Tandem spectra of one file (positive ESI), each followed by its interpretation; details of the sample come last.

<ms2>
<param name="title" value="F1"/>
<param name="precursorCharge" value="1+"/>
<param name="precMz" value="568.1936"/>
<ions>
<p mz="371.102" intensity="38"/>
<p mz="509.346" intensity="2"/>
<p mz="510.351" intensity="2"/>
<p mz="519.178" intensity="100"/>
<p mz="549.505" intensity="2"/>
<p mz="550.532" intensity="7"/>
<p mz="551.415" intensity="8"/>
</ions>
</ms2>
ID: Reads as siloxane background ion. This scan alone may not settle the call. RT = 664 s

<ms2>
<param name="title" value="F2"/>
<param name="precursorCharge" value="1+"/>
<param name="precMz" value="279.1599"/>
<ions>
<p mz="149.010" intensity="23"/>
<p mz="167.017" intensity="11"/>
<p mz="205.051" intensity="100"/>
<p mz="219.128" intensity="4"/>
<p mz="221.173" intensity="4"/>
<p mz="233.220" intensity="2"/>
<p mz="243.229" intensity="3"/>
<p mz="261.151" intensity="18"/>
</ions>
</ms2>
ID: Ion formula C16H23O4+; adduct and structure open. This scan alone may not settle the call. Much of the strong signal is not assigned to this ion. RT = 732 s

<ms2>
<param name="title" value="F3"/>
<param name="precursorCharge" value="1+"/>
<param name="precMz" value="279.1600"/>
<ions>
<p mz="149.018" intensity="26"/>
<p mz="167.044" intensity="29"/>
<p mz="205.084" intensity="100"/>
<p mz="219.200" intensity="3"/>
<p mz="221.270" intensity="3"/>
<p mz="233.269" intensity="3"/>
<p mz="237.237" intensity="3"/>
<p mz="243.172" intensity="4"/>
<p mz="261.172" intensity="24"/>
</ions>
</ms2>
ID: Best ion formula, uncertain: C16H23O4+. This scan alone may not settle the call. Much of the strong signal is not assigned to this ion. RT = 661 s

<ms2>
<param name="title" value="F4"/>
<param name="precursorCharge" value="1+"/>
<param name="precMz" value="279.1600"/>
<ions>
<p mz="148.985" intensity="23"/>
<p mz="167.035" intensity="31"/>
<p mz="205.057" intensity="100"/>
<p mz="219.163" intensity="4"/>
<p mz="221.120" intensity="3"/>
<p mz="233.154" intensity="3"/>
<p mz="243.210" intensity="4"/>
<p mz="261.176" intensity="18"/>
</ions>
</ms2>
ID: Ion formula C16H23O4+; adduct and structure open. This scan alone may not settle the call. Much of the strong signal is not assigned to this ion. RT = 687 s

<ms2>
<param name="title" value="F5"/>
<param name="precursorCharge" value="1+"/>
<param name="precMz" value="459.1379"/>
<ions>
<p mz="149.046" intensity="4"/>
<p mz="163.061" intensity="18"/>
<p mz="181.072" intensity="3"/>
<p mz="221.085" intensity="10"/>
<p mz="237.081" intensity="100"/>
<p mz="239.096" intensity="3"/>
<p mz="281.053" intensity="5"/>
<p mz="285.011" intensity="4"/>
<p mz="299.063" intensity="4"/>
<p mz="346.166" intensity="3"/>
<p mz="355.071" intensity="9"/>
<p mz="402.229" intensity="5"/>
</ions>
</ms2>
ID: Tentative formulas, best first: C18H27N4O6S2+ (87% of fragment height). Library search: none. RT = 727 s

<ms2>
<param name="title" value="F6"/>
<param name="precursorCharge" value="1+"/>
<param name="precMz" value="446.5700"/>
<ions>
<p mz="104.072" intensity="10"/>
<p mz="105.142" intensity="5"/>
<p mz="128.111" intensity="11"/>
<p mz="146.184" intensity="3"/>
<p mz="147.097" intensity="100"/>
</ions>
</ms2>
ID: Reads as siloxane background ion. This scan alone may not settle the call. RT = 701 s

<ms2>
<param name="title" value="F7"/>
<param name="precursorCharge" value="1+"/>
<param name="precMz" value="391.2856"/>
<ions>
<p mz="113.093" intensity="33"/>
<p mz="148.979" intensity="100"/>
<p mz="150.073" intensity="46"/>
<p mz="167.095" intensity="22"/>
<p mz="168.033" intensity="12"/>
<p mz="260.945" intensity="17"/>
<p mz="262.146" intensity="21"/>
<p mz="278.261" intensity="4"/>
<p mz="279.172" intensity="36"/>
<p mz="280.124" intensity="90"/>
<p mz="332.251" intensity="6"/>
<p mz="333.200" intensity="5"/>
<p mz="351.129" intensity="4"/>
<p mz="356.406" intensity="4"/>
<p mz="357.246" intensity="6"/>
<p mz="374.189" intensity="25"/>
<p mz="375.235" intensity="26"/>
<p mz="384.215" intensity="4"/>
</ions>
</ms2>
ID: Best ion formula, uncertain: C24H39O4+. This scan alone may not settle the call. Much of the strong signal is not assigned to this ion. RT = 778 s

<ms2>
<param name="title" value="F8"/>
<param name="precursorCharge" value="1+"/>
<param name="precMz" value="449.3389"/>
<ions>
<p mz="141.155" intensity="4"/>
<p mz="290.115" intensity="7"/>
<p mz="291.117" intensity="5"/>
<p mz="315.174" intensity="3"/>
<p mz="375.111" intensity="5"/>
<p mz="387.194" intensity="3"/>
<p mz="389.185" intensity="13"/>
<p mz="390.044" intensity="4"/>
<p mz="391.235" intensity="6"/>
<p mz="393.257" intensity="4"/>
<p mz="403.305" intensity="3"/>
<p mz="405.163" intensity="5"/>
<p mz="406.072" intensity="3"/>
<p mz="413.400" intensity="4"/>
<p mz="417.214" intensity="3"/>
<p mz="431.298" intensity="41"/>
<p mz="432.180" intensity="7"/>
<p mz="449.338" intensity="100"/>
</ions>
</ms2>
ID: Best ion formula, uncertain: C26H45N2O4+. This scan alone may not settle the call. RT = 712 s

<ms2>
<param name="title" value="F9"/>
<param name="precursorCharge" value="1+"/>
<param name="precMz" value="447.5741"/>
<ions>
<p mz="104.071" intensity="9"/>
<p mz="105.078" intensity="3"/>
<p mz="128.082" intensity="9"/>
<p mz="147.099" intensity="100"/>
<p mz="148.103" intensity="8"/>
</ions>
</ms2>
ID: By mass alone: 128.082 C5H10N3O+, 104.071 C4H10NO2+. No confident formula. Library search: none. RT = 700 s

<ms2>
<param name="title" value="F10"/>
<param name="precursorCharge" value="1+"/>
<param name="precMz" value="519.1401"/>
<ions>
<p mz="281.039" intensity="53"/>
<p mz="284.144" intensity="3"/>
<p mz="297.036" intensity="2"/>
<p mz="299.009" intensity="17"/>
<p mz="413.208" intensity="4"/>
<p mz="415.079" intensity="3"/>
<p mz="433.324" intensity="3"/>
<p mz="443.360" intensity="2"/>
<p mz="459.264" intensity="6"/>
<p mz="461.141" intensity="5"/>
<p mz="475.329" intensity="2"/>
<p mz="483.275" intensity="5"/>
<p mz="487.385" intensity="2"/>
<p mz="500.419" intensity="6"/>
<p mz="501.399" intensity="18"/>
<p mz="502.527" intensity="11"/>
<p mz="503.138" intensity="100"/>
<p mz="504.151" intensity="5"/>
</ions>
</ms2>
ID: Reads as siloxane background ion. This scan alone may not settle the call. RT = 666 s

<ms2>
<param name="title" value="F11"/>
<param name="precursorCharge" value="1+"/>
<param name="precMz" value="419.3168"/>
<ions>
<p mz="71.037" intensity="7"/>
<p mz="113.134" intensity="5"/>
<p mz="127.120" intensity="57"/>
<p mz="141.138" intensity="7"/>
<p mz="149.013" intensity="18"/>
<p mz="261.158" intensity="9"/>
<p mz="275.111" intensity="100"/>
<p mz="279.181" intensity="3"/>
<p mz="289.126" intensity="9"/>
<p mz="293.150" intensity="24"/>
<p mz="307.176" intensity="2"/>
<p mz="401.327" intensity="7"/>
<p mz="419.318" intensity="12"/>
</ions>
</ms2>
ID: Ion formula C26H43O4+; adduct and structure open. This scan alone may not settle the call. Much of the strong signal is not assigned to this ion. RT = 781 s

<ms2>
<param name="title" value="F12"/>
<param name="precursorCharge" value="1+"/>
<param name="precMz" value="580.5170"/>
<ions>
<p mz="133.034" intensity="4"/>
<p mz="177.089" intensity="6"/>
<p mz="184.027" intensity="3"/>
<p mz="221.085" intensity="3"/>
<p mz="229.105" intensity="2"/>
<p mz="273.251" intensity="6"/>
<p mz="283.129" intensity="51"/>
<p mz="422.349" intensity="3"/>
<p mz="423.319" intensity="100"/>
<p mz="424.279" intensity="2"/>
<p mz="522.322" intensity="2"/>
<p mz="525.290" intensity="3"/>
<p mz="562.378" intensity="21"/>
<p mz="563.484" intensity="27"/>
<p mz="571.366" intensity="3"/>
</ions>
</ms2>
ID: Best ion formula, uncertain: C32H70NO7+. This scan alone may not settle the call. RT = 796 s

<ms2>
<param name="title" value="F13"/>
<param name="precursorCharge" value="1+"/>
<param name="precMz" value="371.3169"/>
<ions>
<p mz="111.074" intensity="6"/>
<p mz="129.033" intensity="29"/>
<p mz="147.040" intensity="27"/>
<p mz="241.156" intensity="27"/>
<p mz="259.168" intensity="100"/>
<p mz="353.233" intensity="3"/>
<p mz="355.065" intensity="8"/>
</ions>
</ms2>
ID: Ion formula C22H43O4+; adduct and structure open. This scan alone may not settle the call. Much of the strong signal is not assigned to this ion. RT = 711 s

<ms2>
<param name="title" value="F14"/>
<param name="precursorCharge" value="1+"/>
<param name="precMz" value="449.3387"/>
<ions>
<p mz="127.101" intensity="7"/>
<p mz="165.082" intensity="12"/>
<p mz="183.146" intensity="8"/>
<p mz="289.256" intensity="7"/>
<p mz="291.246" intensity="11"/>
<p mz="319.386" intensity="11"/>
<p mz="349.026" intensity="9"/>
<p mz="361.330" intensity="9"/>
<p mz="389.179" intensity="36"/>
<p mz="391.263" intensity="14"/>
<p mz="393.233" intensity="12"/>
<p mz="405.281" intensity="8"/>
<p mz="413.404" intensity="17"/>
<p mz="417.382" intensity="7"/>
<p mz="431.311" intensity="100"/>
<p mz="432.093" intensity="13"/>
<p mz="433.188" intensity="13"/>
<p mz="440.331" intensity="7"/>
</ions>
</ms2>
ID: Best ion formula, uncertain: C26H45N2O4+. This scan alone may not settle the call. RT = 672 s

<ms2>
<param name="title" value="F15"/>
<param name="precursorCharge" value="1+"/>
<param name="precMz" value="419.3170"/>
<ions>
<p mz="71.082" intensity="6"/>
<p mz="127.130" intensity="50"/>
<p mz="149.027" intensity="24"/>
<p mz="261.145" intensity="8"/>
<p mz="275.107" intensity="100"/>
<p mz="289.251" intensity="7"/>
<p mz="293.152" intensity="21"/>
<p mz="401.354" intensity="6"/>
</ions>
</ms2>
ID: Ion formula C26H43O4+; adduct and structure open. This scan alone may not settle the call. Much of the strong signal is not assigned to this ion. RT = 809 s

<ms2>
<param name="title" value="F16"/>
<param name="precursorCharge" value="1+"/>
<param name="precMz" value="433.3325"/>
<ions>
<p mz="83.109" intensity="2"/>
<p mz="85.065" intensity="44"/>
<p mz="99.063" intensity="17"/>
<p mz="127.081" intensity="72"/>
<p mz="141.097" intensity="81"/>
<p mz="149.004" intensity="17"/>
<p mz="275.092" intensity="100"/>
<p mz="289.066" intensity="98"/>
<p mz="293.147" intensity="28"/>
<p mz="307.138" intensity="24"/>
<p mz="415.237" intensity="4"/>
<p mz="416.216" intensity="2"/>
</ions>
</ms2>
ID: Best ion formula, uncertain: C27H45O4+. This scan alone may not settle the call. Much of the strong signal is not assigned to this ion. RT = 821 s

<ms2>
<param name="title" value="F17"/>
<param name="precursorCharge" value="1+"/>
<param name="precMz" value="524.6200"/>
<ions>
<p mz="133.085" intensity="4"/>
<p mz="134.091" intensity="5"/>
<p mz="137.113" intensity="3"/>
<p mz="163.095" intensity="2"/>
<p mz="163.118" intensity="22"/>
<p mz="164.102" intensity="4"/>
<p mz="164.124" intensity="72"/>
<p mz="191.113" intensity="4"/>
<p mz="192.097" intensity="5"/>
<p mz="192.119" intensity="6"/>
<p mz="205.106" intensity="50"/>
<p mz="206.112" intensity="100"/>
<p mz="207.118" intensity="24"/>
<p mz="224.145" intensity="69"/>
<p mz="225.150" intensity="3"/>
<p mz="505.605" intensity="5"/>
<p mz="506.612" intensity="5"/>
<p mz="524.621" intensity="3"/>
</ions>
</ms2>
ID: Reads as inorganic or metal-containing ion. This scan alone may not settle the call. RT = 705 s

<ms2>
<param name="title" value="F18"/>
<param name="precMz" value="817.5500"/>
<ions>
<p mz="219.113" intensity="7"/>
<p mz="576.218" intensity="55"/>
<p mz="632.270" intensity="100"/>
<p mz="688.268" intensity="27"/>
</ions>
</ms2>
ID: Best ion formula, uncertain: C48H73N4O7+. This scan alone may not settle the call. Much of the strong signal is not assigned to this ion. RT = 717 s

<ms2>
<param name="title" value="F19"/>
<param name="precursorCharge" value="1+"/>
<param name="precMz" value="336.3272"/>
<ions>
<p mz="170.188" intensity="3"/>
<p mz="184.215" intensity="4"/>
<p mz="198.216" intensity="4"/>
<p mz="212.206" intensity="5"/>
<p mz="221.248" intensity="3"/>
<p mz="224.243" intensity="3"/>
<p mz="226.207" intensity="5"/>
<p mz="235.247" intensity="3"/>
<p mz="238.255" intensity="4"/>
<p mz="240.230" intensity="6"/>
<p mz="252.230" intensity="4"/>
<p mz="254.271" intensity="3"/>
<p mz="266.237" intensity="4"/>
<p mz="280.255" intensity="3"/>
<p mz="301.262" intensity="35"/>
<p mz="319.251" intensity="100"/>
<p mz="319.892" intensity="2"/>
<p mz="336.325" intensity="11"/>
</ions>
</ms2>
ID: Ion formula C22H42NO+; adduct and structure open. This scan alone may not settle the call. Much of the strong signal is not assigned to this ion. RT = 710 s

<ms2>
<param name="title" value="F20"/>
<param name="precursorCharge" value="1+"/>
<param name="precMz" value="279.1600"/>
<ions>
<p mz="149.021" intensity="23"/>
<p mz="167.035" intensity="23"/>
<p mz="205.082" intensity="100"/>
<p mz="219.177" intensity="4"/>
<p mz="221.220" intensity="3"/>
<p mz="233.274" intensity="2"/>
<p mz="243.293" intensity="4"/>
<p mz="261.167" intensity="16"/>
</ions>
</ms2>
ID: Ion C16H23O4+, likely [M+H]+ of C16H22O4; structure open. Much of the strong signal is not assigned to this ion. RT = 708 s

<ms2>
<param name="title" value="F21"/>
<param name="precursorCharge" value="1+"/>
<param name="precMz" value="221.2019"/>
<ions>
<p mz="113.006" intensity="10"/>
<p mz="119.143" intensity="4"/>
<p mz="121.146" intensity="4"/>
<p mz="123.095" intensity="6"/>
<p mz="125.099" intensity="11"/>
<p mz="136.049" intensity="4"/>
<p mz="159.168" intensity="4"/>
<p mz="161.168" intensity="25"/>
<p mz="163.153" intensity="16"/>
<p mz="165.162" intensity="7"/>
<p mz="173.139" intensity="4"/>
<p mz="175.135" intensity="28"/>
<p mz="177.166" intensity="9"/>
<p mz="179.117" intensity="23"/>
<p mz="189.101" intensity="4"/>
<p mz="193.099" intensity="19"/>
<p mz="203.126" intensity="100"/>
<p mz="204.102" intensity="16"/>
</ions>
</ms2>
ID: Best ion formula, uncertain: C14H25N2+. This scan alone may not settle the call. RT = 643 s

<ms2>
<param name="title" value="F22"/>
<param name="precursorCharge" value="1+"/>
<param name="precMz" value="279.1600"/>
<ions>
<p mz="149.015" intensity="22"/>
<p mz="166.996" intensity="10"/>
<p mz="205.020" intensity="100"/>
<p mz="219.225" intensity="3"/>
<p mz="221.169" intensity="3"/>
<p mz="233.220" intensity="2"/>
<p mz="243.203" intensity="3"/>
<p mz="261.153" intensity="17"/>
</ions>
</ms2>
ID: Ion formula C16H23O4+; adduct and structure open. This scan alone may not settle the call. Much of the strong signal is not assigned to this ion. RT = 781 s

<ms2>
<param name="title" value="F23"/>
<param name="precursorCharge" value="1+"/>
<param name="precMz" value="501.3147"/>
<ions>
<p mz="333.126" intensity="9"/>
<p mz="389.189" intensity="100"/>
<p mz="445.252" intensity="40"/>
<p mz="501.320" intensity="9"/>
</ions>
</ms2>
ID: Ion C30H46O4P+, likely [M+H]+ of C30H45O4P; structure open. RT = 679 s.
Annotated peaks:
  333.126 C18H22O4P+
  389.189 C22H30O4P+
  445.252 C26H38O4P+
  501.320 precursor
Possible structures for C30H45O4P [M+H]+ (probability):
  CC1c2cc(C(C)(C)C)cc(C(C)(C)C)c2OP(=O)(O)Oc2c1cc(C(C)(C)C)cc2C(C)(C)C 22%
  Cc1c(C(C)(C)C)cc(C(C)(C)C)c2c1-c1c(C)c(C(C)(C)C)cc(C(C)(C)C)c1OP(=O)(O)O2 6%
  CC(C)(C)c1cc2c(c(C(C)(C)C)c1)OP(=O)(O)Oc1c(cc(C(C)(C)C)cc1C(C)(C)C)CC2 4%
  other 68%

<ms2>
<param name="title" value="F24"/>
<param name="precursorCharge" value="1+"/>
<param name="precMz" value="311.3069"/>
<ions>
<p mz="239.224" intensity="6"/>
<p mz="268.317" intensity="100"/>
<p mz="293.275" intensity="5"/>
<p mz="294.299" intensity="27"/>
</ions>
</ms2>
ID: Ion formula C19H39N2O+; adduct and structure open. This scan alone may not settle the call. Much of the strong signal is not assigned to this ion. RT = 715 s

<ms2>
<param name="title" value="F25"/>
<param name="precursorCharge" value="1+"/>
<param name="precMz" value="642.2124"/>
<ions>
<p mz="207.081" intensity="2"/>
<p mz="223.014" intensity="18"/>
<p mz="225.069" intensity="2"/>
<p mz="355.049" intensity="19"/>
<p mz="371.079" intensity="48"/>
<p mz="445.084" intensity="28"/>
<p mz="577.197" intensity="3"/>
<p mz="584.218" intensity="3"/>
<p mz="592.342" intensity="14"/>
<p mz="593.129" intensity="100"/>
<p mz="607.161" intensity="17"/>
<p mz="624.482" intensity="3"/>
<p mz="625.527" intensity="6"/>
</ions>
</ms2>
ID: Reads as siloxane background ion. This scan alone may not settle the call. RT = 780 s

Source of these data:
Mass spectrometer: LTQ Velos ETD
Study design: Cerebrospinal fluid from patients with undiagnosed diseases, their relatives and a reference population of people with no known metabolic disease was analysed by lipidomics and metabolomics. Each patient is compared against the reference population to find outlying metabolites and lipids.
Method: LC-MS/MS lipidomics, positive mode
Run type: pooled QC
Study: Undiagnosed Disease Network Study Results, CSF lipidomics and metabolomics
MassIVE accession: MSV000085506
